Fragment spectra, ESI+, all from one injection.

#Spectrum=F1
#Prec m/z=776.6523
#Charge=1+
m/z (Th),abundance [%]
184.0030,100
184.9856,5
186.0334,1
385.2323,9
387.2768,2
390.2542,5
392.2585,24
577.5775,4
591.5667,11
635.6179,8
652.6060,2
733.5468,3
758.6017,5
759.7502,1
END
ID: Best ion formula, uncertain: C44H91NO7P+. A better scan would help confirm this. RT = 59.4 min

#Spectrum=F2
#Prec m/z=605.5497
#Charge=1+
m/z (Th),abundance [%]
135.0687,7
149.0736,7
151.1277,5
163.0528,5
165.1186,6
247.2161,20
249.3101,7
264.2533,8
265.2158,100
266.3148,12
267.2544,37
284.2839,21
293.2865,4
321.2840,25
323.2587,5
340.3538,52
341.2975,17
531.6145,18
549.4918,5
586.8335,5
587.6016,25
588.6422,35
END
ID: The ion is C39H73O4+. A better scan would help confirm this. RT = 59.1 min

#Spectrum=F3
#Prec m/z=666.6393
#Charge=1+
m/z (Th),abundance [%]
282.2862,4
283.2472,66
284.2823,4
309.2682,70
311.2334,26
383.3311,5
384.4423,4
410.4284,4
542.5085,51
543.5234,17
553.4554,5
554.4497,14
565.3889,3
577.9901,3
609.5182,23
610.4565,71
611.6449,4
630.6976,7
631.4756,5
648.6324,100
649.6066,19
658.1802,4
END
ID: Best ion formula, uncertain: C42H84NO4+. RT = 59.4 min

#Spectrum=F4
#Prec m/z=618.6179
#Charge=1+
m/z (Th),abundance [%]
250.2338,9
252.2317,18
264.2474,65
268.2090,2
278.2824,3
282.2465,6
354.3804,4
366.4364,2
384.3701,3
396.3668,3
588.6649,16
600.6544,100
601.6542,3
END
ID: The ion is C41H80NO2+. A better scan would help confirm this. Some main peaks are unassigned, so the spectrum may be mixed. RT = 59.5 min

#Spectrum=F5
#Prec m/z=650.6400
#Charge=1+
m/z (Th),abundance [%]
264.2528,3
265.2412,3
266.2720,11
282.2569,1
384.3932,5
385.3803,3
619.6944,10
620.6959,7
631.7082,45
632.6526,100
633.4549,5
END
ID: The ion is C42H84NO3+. A better scan would help confirm this. Some main peaks are unassigned, so the spectrum may be mixed. RT = 59.4 min

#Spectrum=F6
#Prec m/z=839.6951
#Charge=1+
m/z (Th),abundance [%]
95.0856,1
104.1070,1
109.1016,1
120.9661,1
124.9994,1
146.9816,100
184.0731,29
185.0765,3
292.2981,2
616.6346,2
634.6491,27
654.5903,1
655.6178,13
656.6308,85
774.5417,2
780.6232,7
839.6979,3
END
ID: Ion C47H97N2NaO6P+, likely [M+Na]+ of C47H97N2O6P; structure open. Class: Sphingolipids. A better scan would help confirm this. RT = 59.2 min.
Peaks: 839.6979 precursor; 780.6232 C44H88NNaO6P+ (C3H9N lost); 634.6491 C42H84NO2+; 146.9816 C2H5NaO4P+

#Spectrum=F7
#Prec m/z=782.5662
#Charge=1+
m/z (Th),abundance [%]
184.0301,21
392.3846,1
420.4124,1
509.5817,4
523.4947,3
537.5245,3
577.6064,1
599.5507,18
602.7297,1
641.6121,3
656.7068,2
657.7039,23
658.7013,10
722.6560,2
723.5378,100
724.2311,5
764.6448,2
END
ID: Best ion formula, uncertain: C42H82NNaO8P+. RT = 59.2 min

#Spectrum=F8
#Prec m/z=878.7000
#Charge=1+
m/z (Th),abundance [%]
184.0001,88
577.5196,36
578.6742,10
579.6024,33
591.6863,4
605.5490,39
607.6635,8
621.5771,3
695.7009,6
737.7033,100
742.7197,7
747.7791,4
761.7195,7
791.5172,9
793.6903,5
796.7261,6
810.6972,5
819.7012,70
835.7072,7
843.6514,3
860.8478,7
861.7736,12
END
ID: Best ion formula, uncertain: C52H97NO7P+. A better scan would help confirm this. RT = 59.5 min.
Peaks: 819.7012 C51H96O5P+ (CHNO2 lost); 605.5490 C39H73O4+; 577.5196 C37H69O4+; 184.0001 C3H7NO6P+

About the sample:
Species: Homo sapiens
Acquired on: LTQ Orbitrap Velos
Preparation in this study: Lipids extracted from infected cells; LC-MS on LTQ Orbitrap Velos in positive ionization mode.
Run details: method: lipidomics, positive ionization, LTQ Orbitrap Velos; material: cells; time: 12 h post-infection; strain: 2B4; treatment: mock infection; dose: MOI 5
Project: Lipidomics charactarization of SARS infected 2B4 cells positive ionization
